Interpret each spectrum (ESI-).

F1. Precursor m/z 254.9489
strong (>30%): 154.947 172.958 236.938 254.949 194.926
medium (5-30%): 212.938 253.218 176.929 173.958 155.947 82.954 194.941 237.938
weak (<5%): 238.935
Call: Likely inorganic or metal-containing ion. Estimated probability 0.80. The spectrum may be mixed. Observed at 456 s. Energy setting: 30.

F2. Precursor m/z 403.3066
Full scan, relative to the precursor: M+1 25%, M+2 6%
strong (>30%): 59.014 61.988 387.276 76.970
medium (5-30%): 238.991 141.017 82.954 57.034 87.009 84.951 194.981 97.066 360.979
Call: By mass alone: 97.066 C6H9O-, 87.009 C3H3O3-, 59.014 C2H3O2-, 57.034 C3H5O-. Observed at 445 s. Energy setting: 30.

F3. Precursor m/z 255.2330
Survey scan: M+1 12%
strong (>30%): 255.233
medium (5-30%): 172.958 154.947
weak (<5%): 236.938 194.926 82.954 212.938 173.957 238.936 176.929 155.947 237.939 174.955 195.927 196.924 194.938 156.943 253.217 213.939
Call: Ion formula C16H31O2-; adduct and structure open. Observed at 447 s. Energy setting: 30.

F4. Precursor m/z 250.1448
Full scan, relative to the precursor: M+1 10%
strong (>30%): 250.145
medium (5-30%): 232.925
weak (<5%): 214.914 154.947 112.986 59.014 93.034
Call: By mass alone: 93.034 C6H5O-, 59.014 C2H3O2-. Often a marker: 93.034 (phenolate); isomers are possible. Observed at 457 s. Energy setting: 30.

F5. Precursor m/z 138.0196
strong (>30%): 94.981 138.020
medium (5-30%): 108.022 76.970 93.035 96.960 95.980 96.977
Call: Ion formula C6H4NO3-; adduct and structure open. Observed at 450 s. Energy setting: 30.

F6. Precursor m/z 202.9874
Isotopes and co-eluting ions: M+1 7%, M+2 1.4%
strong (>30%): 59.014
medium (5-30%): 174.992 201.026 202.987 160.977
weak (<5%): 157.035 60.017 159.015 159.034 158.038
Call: Losses from the precursor: CO to 174.992. By mass alone: 59.014 C2H3O2-. Formula candidates: C3H9O6P2- 0.11. Observed at 444 s. Energy setting: 30.

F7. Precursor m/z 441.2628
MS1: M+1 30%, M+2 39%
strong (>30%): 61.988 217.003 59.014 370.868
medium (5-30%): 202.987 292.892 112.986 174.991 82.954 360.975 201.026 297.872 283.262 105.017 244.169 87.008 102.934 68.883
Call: By mass alone: 87.008 C3H3O3-, 59.014 C2H3O2-. Observed at 457 s. Energy setting: 30.

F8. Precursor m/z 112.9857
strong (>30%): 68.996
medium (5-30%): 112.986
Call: [M-H]- of C2HF3O2, probably Trifluoroacetic acid, O=C(O)C(F)(F)F. This scan alone may not settle the call. Estimated probability 0.77. Observed at 445 s. Energy setting: 30.
Peak assignments: 112.986 C2F3O2- precursor | 68.996 CF3- loss of CO2
Structure candidates for C2HF3O2 [M-H]-, most likely first: 77% Trifluoroacetic acid, O=C(O)C(F)(F)F | 23% not listed

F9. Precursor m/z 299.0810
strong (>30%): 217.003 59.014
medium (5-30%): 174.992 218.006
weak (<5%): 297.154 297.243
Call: Formula candidates: C10H19O8S- 0.80. Assuming C10H19O8S-: peaks explained: 217.003 C4H9O8S-, 174.992 C2H7O7S-, 59.014 C2H3O2-. The spectrum may be mixed. Observed at 453 s. Energy setting: 30.

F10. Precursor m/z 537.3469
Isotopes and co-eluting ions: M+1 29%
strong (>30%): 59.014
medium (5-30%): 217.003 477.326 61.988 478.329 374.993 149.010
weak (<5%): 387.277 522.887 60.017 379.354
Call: Losses from the precursor: C2H4O2 to 477.326. By mass alone: 59.014 C2H3O2-. Observed at 447 s. Energy setting: 30.

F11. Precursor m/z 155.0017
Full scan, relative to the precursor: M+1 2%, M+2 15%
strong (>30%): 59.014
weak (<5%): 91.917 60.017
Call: By mass alone: 59.014 C2H3O2-. Formula candidates: C3H7O5S- 0.78; C5H4N2O2P- 0.11. The first would be C3H8O5S as [M-H]-. Observed at 460 s. Energy setting: 30.

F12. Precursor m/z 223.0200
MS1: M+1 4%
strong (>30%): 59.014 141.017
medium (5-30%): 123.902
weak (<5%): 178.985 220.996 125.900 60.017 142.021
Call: Probably not a sample metabolite as such: salt cluster ion, C6H9O6Na2-. Estimated probability 0.97. Observed at 459 s. Energy setting: 30.

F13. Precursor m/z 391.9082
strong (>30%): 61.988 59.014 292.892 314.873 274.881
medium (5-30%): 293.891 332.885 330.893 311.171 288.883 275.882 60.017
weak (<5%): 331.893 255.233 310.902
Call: Likely inorganic or metal-containing ion. Estimated probability 0.80. Observed at 459 s. Energy setting: 30.

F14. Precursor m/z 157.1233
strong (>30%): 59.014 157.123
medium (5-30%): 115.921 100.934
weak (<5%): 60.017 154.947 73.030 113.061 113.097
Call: [M-H]- of C9H18O2; best candidate, uncertain: Heptyl acetate, CCCCCCCOC(C)=O. Likely class: Carboxylic acids and derivatives. Estimated probability 0.66. The spectrum may be mixed. Observed at 445 s. Energy setting: 30.
Peak assignments: 157.123 C9H17O2- precursor | 59.014 C2H3O2- loss of C7H14
Structure candidates for C9H18O2 [M-H]-, most likely first: 66% Heptyl acetate, CCCCCCCOC(C)=O | 34% not listed

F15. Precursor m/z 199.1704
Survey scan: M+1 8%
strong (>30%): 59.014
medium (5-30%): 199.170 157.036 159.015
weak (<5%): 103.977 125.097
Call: C12H23O2-; most likely C12H24O2 as [M-H]-. No structure assigned. Estimated probability 0.72. Observed at 458 s. Energy setting: 30.
Peak assignments: 199.170 C12H23O2- precursor | 59.014 C2H3O2-

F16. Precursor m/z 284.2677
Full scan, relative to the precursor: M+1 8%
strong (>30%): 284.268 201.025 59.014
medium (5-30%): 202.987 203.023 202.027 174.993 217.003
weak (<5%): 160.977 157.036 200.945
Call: Ion formula C18H35O2-; adduct and structure open. What was isolated is the M+1 isotope of that ion. Observed at 443 s. Energy setting: 30.

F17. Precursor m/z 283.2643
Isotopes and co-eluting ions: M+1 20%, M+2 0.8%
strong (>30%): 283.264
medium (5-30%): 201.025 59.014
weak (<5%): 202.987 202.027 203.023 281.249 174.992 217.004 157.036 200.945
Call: C18H35O2-; most likely C18H36O2 as [M-H]-. No structure assigned. Observed at 448 s. Energy setting: 30.

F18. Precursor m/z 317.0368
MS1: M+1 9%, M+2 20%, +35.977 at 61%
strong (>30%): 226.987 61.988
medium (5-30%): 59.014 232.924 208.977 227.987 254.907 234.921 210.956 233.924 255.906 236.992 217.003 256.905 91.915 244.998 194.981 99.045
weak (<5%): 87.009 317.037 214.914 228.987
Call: Likely inorganic or metal-containing ion. Estimated probability 0.80. Observed at 449 s. Energy setting: 30.

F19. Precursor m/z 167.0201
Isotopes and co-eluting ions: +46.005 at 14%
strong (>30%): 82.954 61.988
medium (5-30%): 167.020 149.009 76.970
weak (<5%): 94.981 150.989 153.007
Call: Probably not a sample metabolite as such: magnesium adduct ion, MgC3H10NO3Cl-. Estimated probability 0.72. Observed at 455 s. Energy setting: 30.

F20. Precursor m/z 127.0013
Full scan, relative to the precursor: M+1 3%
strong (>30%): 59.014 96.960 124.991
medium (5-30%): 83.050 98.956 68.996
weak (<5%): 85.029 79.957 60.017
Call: By mass alone: 59.014 C2H3O2-. Observed at 444 s. Energy setting: 30.

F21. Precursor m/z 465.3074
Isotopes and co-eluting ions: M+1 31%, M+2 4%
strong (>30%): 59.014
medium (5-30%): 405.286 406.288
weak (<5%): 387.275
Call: Losses from the precursor: C2H4O2 to 405.286. Formula candidates: C23H45O9- 0.85. Assuming C23H45O9-: main product ions: 405.286 C21H41O7-, 59.014 C2H3O2-. Observed at 444 s. Energy setting: 30.

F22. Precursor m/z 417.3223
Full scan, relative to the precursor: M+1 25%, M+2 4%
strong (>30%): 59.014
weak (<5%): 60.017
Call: Ion formula C23H45O6-; adduct and structure open. This scan alone may not settle the call. Estimated probability 0.96. Observed at 451 s. Energy setting: 30.
Peak assignments: 59.014 C2H3O2-

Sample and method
Organism or sample type: Homo sapiens
Acquired on: Thermo Q Exactive Orbitrap
Preparation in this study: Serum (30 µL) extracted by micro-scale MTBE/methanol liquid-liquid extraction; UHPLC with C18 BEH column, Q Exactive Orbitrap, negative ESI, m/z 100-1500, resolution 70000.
Clinical group: healthy control
Material: blood serum
Sample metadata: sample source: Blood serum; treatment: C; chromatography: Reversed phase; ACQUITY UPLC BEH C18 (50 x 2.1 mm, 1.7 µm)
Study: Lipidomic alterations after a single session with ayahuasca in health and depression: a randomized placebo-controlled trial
